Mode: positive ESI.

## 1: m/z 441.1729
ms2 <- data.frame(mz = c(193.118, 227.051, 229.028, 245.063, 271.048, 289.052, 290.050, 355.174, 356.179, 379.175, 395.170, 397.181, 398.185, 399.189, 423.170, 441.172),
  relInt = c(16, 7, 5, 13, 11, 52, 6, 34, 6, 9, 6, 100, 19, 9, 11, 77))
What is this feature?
C19H30NaO10+; most likely C19H30O10 as [M+Na]+. No structure assigned. (p = 0.90). Eluted at 4.0 min.

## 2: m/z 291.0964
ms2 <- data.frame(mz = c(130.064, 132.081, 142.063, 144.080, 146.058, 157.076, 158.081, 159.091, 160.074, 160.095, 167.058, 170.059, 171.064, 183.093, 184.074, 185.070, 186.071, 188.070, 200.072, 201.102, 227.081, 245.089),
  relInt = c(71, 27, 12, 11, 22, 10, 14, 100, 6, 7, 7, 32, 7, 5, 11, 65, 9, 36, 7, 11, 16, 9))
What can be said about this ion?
Fragments: 188.070 C11H10NO2+, 185.070 C11H9N2O+, 159.091 C10H11N2+, 130.064 C9H8N+. Tentatively Malonyltryptophan, O=C(O)CC(=O)NC(Cc1c[nH]c2ccccc12)C(=O)O (C14H14N2O5, [M+H]+). Class: Carboxylic acids and derivatives. (p = 0.66). Eluted at 3.6 min.
Structure candidates for C14H14N2O5 [M+H]+, most likely first: Malonyltryptophan, O=C(O)CC(=O)NC(Cc1c[nH]c2ccccc12)C(=O)O: 0.66 | something else: 0.34

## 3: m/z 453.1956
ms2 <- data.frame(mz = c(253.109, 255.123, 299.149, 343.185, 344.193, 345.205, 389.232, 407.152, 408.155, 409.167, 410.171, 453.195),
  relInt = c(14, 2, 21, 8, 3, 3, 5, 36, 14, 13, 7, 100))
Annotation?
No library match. Tentative formulas, best first: C24H29N4O3S+ 0.17. Precursor loses C2H6O to 407.152. Eluted at 3.9 min.

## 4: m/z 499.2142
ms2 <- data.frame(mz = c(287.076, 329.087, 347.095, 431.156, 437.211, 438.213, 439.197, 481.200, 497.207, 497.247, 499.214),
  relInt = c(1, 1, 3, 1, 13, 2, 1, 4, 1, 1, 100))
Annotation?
C22H36NaO11+; most likely C22H36O11 as [M+Na]+. No structure assigned. Class: Saccharolipids. A better scan would help confirm this. (p = 0.91). Eluted at 3.9 min.
Structure candidates for C22H36O11 [M+Na]+, most likely first: CC(O)(CC(=O)O)CC(=O)OCC1OC(OC2CC3C(O)CC2(C)C3(C)C)C(O)C(O)C1O: 0.19 | something else: 0.81

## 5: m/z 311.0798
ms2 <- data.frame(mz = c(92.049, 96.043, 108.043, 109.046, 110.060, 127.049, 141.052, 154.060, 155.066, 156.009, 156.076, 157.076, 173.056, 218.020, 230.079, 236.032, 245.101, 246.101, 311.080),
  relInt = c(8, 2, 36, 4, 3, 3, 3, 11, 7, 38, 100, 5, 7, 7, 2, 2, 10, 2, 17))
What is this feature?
Fragments: 245.101 C12H13N4O2+, 156.076 C6H10N3O2+, 156.009 C6H6NO2S+, 154.060 C6H8N3O2+, 108.043 C6H6NO+, 92.049 C6H6N+. [M+H]+ of C12H14N4O4S, probably Sulfadimethoxine, COc1cc(NS(=O)(=O)c2ccc(N)cc2)nc(OC)n1. Class: Benzene and substituted derivatives. (p = 0.79). Eluted at 4.3 min.
Structure candidates for C12H14N4O4S [M+H]+, most likely first: Sulfadimethoxine, COc1cc(NS(=O)(=O)c2ccc(N)cc2)nc(OC)n1: 0.79 | sulphamoprine, COc1cc(OC)nc(NS(=O)(=O)c2ccc(N)cc2)n1: 0.09 | Sulfadoxine, COc1ncnc(NS(=O)(=O)c2ccc(N)cc2)c1OC: 0.05 | something else: 0.07

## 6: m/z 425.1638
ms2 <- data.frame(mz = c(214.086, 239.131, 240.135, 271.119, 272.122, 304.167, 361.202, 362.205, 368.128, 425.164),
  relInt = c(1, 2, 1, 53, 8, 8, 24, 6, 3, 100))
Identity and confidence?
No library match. Tentative formulas, best first: C22H30KN2O2S+ 0.81; C22H25N4O3S+ 0.17. The first would be C22H30N2O2S as [M+K]+. Under C22H30KN2O2S+: main product ions: 361.202 C22H30KN2+, 271.119 C14H20KN2O+. Eluted at 3.1 min.

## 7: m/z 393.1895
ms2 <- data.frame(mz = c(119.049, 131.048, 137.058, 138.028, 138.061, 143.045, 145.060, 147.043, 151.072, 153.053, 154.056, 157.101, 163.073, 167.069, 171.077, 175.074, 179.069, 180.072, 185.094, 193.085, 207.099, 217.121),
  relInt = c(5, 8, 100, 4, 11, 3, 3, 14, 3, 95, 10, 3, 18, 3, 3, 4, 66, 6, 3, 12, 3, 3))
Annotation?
Peaks explained: 179.069 C10H11O3+, 163.073 C10H11O2+, 153.053 C8H9O3+, 137.058 C8H9O2+. Tentatively COc1cc(CCC(O)CC(O)CCc2cc(O)c(O)c(OC)c2)ccc1O (C21H28O7, [M+H]+). Class: Diarylheptanoids. (p = 0.56). Eluted at 4.2 min.
Structure candidates for C21H28O7 [M+H]+, most likely first: COc1cc(CCC(O)CC(O)CCc2cc(O)c(O)c(OC)c2)ccc1O: 0.56 | COc1ccc(CCC(O)CC(O)CCc2cc(O)c(O)c(OC)c2)cc1O: 0.06 | something else: 0.38

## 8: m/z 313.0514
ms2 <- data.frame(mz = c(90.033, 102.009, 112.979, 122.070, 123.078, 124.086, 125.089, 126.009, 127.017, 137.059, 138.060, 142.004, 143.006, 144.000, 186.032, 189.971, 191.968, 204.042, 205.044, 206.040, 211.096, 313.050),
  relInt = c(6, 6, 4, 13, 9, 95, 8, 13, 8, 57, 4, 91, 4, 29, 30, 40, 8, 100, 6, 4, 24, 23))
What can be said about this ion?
Main product ions: 189.971 C6H5ClNO2S+, 142.004 C6H5ClNO+, 124.086 C6H10N3+. Tentatively Cc1cc(C)nc(NS(=O)(=O)c2ccc(N)c(Cl)c2)n1 (C12H13ClN4O2S, [M+H]+). Class: Benzene and substituted derivatives. (p = 0.64). Eluted at 4.2 min.
Structure candidates for C12H13ClN4O2S [M+H]+, most likely first: Cc1cc(C)nc(NS(=O)(=O)c2ccc(N)c(Cl)c2)n1: 0.64 | Cc1cc(C)nc(NS(=O)(=O)c2ccc(N)cc2Cl)n1: 0.05 | something else: 0.31

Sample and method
Source given for the study: food metagenome
Instrument: maXis
Study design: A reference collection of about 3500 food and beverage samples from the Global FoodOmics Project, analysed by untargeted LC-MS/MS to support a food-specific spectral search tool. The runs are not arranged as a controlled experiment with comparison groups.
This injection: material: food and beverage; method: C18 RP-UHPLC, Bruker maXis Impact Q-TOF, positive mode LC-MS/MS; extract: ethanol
Title: Global Foodomics dataset 3500
